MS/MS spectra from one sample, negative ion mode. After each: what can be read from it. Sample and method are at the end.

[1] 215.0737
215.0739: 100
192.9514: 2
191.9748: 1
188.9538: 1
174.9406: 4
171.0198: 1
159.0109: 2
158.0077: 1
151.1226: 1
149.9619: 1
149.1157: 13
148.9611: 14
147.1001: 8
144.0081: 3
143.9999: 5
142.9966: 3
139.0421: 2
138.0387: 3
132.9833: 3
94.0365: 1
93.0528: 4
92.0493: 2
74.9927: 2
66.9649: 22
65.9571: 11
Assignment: Losses from the precursor: C4H8 to 159.0109. It comes off at 825 s. CE 35.

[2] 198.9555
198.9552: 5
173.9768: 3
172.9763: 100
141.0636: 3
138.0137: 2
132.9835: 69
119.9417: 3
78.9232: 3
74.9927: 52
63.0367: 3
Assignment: Reads as inorganic or metal-containing ion. Confidence 0.80. It comes off at 824 s. CE 35.

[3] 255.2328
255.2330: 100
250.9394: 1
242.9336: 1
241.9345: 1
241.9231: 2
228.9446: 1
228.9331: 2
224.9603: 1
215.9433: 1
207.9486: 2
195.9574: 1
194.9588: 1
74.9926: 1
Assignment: Ion formula C16H31O2-; adduct and structure open. It comes off at 805 s. CE 35.

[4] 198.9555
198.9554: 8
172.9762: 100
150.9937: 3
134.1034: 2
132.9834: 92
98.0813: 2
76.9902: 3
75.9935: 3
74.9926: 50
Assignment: Reads as inorganic or metal-containing ion. Confidence 0.80. It comes off at 808 s. CE 35.

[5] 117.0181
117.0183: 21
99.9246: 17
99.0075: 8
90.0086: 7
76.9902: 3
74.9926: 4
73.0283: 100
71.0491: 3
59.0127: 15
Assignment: [M-H]- of C4H6O4; a weak lead is Succinic acid, O=C(O)CCC(=O)O or something close to it. Confidence 0.62. It comes off at 825 s. CE 35.
Peak assignments: 117.0183 = precursor; 99.0075 = C4H3O3-; 73.0283 = C3H5O2-; 59.0127 = C2H3O2-
Candidates for C4H6O4 [M-H]-, with the chance of each: Succinic acid, O=C(O)CCC(=O)O, p=31%; not listed, p=69%

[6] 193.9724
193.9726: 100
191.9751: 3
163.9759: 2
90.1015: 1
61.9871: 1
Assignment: Reads as inorganic or metal-containing ion. Confidence 0.65. It comes off at 824 s. CE 35.

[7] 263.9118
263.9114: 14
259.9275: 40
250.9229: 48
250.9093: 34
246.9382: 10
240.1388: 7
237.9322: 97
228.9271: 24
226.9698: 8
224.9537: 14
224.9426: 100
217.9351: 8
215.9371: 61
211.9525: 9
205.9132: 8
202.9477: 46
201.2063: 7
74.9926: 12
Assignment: Reads as inorganic or metal-containing ion. Confidence 0.80. It comes off at 818 s. CE 35.

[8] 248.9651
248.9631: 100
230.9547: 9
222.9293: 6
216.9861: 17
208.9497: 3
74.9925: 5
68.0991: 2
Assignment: Reads as metal adduct ion. Confidence 0.51. It comes off at 817 s. CE 35.

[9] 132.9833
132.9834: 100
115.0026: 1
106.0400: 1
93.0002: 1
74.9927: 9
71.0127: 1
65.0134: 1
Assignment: Low-mass fragments fit 71.0127 C3H3O2-. It comes off at 829 s. CE 35.

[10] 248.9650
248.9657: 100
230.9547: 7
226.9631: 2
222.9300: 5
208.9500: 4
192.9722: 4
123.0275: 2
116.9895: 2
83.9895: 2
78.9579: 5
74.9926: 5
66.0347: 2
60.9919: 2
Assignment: Reads as inorganic or metal-containing ion. Confidence 0.80. It comes off at 806 s. CE 35.

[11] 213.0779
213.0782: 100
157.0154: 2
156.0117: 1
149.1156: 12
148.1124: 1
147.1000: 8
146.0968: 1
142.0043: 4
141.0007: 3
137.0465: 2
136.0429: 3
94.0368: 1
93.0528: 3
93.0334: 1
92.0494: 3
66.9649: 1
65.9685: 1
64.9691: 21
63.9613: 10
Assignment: Low-mass fragments fit 149.1156 C7H17O3-, 148.1124 C10H14N-. It comes off at 827 s. CE 35.

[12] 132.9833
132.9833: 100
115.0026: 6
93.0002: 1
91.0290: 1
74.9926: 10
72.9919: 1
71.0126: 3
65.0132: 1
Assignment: Low-mass fragments fit 72.9919 C2HO3-, 71.0126 C3H3O2-. It comes off at 815 s. CE 35.

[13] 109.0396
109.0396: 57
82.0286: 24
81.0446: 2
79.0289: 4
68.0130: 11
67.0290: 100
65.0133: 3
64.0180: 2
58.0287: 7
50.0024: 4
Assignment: Best ion formula, uncertain: C5H5N2O-. The call may need more than this one scan. Confidence 0.74. It comes off at 823 s. CE 35.
Peak assignments: 109.0396 = precursor; 82.0286 = C4H4NO-; 79.0289 = C4H3N2-; 68.0130 = C3H2NO-; 67.0290 = C3H3N2-; 50.0024 = C3N-

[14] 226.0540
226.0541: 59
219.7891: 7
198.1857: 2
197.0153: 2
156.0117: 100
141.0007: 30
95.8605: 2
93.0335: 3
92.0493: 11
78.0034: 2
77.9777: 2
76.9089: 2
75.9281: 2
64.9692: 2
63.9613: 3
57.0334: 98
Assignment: [M-H]- of C10H13NO3S; best candidate, uncertain: N-(3-oxobutyl)benzenesulfonamide, CC(=O)CCNS(=O)(=O)c1ccccc1. Likely class: Benzene and substituted derivatives. Confidence 0.54. It comes off at 807 s. CE 35.
Peak assignments: 226.0541 = precursor; 156.0117 = C6H6NO2S-; 141.0007 = C6H5O2S-; 92.0493 = C6H6N-; 57.0334 = C3H5O-
Candidates for C10H13NO3S [M-H]-, with the chance of each: N-(3-oxobutyl)benzenesulfonamide, CC(=O)CCNS(=O)(=O)c1ccccc1, p=54%; CC(C=O)CNS(=O)(=O)c1ccccc1 (in silico), p=3%; not listed, p=43%

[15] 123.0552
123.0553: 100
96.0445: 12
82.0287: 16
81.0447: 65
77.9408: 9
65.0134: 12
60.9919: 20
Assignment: Ion C6H7N2O-, likely [M-H]- of C6H8N2O; structure open. A better scan would help confirm this. Confidence 0.80. It comes off at 818 s. CE 35.
Peak assignments: 123.0553 = precursor; 96.0445 = C5H6NO-; 82.0287 = C4H4NO-; 81.0447 = C4H5N2-; 65.0134 = C3HN2-

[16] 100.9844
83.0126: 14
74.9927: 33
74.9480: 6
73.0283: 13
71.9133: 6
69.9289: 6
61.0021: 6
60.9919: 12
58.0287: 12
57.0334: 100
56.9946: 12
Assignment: No confident match or formula. The spectrum may be mixed. It comes off at 815 s. CE 35.

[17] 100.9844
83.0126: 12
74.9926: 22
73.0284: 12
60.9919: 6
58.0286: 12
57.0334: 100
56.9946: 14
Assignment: Unassigned. The spectrum may be mixed. It comes off at 829 s. CE 35.

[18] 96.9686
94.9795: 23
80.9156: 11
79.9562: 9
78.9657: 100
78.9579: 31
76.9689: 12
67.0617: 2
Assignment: Reads as inorganic or metal-containing ion. Confidence 0.80. It comes off at 822 s. CE 35.

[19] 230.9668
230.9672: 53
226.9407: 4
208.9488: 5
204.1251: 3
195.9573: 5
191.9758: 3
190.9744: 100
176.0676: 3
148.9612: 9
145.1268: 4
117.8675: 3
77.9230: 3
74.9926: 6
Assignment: Reads as inorganic or metal-containing ion. Confidence 0.80. It comes off at 827 s. CE 35.

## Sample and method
Acquired on: Q Exactive
Study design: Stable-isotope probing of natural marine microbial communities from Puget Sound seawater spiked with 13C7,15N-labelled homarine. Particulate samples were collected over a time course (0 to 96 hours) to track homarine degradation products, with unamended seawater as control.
Sample: run type: standard; material: standard mix of compounds in water; method: HILIC negative mode DDA; sample source: Standards; chromatography: HILIC; SeQuant ZIC- pHILIC (150 x 2.1mm,5um)
Title: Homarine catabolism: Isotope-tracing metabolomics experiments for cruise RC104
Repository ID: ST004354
